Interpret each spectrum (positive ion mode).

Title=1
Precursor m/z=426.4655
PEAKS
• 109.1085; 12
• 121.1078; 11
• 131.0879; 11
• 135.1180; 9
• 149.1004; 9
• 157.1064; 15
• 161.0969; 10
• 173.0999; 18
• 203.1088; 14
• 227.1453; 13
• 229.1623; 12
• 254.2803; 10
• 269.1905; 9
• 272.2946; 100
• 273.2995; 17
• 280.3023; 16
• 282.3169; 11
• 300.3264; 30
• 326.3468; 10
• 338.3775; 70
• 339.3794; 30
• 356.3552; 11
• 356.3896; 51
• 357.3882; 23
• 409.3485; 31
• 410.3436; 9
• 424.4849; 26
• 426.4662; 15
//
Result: Tentative composition C28H60NO+. Retention 8.9 min.

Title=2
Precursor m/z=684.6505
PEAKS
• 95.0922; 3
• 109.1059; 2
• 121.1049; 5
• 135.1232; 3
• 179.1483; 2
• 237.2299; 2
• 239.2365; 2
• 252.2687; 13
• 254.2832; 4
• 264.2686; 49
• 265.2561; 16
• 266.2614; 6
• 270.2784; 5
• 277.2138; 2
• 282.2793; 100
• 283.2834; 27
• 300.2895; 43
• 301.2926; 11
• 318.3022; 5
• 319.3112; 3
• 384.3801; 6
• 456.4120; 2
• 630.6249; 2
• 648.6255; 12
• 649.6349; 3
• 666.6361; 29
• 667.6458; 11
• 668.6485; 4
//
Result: A weak lead: Cer 42:0;O4, C42H85NO5, [M+H]+. A better scan would help confirm this. Estimated probability 0.52. Retention 9.2 min.
Peak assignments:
  318.3022: C18H40NO3+
  300.2895: C18H38NO2+
  282.2793: C18H36NO+
  264.2686: C18H34N+
  252.2687: C17H34N+

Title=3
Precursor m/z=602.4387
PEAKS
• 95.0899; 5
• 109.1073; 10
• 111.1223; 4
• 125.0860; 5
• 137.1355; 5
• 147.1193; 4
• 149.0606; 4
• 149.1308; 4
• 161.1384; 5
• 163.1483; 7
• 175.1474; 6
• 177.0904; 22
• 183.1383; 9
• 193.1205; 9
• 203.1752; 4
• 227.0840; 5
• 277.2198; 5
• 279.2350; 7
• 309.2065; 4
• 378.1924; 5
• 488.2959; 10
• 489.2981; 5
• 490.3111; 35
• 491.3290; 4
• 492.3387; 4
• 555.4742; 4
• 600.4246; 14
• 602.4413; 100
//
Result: Tentative composition C34H61NNaO6+. A better scan would help confirm this. Retention 8.8 min.

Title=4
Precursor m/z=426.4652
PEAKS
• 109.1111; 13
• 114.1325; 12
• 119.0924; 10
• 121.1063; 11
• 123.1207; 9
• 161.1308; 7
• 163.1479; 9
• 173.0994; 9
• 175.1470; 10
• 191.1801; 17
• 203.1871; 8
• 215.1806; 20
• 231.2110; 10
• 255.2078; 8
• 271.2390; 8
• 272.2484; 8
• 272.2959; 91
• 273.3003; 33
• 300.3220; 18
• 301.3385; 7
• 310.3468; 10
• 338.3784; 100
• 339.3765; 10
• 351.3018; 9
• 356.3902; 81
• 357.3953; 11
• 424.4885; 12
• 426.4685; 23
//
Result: Tentative composition C28H60NO+. Estimated probability 0.75. Retention 9.0 min.
Structure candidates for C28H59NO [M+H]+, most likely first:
  1-aminooctacosan-11-ol, CCCCCCCCCCCCCCCCCC(O)CCCCCCCCCCN 14%
  1-aminooctacosan-2-ol, CCCCCCCCCCCCCCCCCCCCCCCCCCC(O)CN 13%
  1-aminooctacosan-4-ol, CCCCCCCCCCCCCCCCCCCCCCCCC(O)CCCN 7%
  not listed 66%
Peak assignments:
  426.4685: C28H60NO+ precursor
  356.3902: C23H50NO+
  338.3784: C23H48N+
  310.3468: C21H44N+
  272.2959: C17H38NO+

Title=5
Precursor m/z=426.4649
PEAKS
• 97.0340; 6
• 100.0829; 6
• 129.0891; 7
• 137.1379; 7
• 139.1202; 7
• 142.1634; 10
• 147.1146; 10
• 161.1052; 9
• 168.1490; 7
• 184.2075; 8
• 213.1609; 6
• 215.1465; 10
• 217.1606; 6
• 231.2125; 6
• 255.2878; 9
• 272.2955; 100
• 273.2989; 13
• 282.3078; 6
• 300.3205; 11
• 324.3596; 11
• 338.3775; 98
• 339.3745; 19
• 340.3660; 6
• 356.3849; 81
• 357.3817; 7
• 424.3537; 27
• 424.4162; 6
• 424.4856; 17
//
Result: Tentative composition C28H60NO+. A better scan would help confirm this. Retention 9.0 min.

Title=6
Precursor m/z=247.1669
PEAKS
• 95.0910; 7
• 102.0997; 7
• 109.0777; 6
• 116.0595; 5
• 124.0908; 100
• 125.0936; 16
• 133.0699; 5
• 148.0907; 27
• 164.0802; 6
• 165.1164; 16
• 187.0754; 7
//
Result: The ion is C12H19N6+. A better scan would help confirm this. Some main peaks are unassigned, so the spectrum may be mixed. Retention 8.8 min.

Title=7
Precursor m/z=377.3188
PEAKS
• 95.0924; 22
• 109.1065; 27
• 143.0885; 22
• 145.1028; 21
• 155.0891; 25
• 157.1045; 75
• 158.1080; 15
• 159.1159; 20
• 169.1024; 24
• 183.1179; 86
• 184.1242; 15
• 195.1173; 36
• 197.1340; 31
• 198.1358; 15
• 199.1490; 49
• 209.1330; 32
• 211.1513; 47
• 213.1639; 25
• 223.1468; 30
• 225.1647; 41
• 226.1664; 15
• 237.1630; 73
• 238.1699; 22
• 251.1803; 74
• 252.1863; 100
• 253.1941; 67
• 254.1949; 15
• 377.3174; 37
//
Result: Fragments with one fitting formula: 169.1024 C13H13+, 145.1028 C11H13+. Retention 8.9 min.

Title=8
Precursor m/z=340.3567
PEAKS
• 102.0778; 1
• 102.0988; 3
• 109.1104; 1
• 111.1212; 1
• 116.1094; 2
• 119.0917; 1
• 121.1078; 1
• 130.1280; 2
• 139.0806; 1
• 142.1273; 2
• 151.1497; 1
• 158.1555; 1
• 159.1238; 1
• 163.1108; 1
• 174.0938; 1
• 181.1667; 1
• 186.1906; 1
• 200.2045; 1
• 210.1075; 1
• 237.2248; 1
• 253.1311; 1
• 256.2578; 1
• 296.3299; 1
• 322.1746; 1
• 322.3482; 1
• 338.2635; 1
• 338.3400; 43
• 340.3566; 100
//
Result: Tentative composition C22H46NO+. A better scan would help confirm this. Retention 8.8 min.

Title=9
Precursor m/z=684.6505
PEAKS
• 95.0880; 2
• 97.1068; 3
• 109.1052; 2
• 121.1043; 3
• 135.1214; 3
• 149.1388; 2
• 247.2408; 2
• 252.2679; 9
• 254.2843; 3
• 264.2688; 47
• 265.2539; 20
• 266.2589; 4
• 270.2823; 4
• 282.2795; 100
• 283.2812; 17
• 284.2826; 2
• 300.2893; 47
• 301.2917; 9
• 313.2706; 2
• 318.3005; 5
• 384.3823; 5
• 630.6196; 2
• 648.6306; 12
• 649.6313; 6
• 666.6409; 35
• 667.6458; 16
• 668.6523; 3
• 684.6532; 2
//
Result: A weak lead: Cer 42:0;O4, C42H85NO5, [M+H]+. Estimated probability 0.53. Retention 9.2 min.
Peak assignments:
  684.6532: C42H86NO5+ precursor
  666.6409: C42H84NO4+
  648.6306: C42H82NO3+
  318.3005: C18H40NO3+
  300.2893: C18H38NO2+
  282.2795: C18H36NO+
  270.2823: C17H36NO+
  265.2539: C18H33O+
  264.2688: C18H34N+

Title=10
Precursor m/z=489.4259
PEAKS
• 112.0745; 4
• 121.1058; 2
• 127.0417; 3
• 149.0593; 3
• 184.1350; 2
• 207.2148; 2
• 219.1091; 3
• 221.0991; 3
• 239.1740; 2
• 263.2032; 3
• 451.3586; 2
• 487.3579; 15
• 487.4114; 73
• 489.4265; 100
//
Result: Tentative composition C30H58NaO3+. Another ion of the same compound would help confirm this. Retention 9.4 min.

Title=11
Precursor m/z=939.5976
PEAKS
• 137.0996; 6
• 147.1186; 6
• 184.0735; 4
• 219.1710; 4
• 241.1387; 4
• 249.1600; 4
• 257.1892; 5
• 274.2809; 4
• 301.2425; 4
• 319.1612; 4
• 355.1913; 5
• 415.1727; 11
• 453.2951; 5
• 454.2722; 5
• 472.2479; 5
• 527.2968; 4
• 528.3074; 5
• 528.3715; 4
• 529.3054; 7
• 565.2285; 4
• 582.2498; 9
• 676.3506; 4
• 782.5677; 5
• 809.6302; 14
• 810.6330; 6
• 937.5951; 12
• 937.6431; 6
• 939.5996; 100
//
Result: Tentative composition C56H84NaO10+. Another ion of the same compound would help confirm this. Retention 8.7 min.

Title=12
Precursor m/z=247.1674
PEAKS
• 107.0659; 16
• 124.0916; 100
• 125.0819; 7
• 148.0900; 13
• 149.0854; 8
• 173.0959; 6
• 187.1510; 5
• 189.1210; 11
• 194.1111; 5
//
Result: The ion is C12H19N6+. A better scan would help confirm this. Some main peaks are unassigned, so the spectrum may be mixed. Retention 8.9 min.

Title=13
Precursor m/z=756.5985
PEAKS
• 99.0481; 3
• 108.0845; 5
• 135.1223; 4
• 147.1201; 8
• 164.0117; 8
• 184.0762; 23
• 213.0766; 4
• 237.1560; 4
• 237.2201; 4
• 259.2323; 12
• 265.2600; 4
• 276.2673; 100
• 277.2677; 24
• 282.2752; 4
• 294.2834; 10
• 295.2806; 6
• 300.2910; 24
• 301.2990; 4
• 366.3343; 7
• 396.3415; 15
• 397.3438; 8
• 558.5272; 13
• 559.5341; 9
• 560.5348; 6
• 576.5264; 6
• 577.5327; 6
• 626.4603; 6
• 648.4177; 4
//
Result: Tentative composition C43H82NO9+. Another ion of the same compound would help confirm this. Retention 9.3 min.

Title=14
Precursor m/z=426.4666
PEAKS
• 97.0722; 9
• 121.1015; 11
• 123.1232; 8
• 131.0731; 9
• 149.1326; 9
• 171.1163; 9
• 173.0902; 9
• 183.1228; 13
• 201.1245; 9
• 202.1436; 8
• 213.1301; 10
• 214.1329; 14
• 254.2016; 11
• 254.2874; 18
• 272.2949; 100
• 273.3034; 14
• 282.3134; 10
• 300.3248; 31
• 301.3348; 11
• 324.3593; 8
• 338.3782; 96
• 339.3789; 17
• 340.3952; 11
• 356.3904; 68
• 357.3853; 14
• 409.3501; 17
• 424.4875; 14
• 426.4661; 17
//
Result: Tentative composition C28H60NO+. A better scan would help confirm this. Estimated probability 0.82. Retention 8.9 min.
Peak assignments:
  426.4661: C28H60NO+ precursor
  356.3904: C23H50NO+
  340.3952: C23H50N+
  338.3782: C23H48N+
  272.2949: C17H38NO+

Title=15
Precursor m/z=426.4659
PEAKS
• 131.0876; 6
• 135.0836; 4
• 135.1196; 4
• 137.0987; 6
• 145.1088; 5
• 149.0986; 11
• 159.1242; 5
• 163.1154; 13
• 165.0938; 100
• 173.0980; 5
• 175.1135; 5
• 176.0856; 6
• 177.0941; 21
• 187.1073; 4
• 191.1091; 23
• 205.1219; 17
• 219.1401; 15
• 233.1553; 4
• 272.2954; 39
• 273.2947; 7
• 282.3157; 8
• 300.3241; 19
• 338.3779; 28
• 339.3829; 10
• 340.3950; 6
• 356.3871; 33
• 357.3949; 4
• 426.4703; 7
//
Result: Tentative composition C28H60NO+. A better scan would help confirm this. Some main peaks are unassigned, so the spectrum may be mixed. Retention 9.1 min.

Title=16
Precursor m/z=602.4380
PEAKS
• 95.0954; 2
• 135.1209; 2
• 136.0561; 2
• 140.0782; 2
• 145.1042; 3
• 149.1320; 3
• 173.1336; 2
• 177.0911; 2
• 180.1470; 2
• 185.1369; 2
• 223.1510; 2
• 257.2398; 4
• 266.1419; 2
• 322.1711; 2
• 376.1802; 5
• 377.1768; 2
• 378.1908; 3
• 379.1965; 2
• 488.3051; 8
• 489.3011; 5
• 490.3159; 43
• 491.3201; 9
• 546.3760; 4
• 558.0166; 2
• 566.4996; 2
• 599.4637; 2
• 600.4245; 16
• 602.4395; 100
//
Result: Tentative composition C34H61NNaO6+. A better scan would help confirm this. Estimated probability 0.78. Retention 8.8 min.
Peak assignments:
  602.4395: C34H61NNaO6+ precursor
  546.3760: C30H53NNaO6+
  490.3159: C26H45NNaO6+
  378.1908: C18H29NNaO6+
  266.1419: C14H20NO4+
  177.0911: C11H13O2+
  173.1336: C13H17+

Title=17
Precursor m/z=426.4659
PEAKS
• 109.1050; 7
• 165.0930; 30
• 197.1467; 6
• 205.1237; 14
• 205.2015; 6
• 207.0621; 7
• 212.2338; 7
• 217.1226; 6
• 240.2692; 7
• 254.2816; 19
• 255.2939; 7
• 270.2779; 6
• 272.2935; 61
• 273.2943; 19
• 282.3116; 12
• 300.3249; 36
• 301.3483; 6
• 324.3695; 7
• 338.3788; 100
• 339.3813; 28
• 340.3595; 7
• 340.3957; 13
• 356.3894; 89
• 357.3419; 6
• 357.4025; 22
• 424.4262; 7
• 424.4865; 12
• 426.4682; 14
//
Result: Tentative composition C28H60NO+. A better scan would help confirm this. Retention 9.1 min.

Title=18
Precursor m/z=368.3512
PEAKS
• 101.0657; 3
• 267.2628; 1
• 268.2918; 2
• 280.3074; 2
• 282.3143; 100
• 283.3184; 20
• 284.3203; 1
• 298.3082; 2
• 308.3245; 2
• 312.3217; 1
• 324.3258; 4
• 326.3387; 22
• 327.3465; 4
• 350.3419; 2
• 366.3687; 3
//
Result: Tentative composition C23H46NO2+. A better scan would help confirm this. Retention 9.1 min.

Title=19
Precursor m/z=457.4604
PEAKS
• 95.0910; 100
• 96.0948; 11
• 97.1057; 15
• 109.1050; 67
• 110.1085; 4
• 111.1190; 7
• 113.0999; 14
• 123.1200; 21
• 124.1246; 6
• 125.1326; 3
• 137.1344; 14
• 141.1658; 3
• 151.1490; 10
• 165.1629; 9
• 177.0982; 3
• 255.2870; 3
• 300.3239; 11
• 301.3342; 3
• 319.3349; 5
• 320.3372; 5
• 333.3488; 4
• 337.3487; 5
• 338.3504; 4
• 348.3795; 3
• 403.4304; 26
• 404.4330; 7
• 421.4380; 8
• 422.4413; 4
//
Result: Likely formula C29H60O3 ([M+H]+, ion C29H61O3+). Some main peaks are unassigned, so the spectrum may be mixed. Retention 9.0 min.

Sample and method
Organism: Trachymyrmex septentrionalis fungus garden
Mass spectrometer: maXis
Sample metadata: material: fungus garden; treatment: Trichoderma sp. JKS1884; extract: dichloromethane:methanol 2:1; time: day 4
Project: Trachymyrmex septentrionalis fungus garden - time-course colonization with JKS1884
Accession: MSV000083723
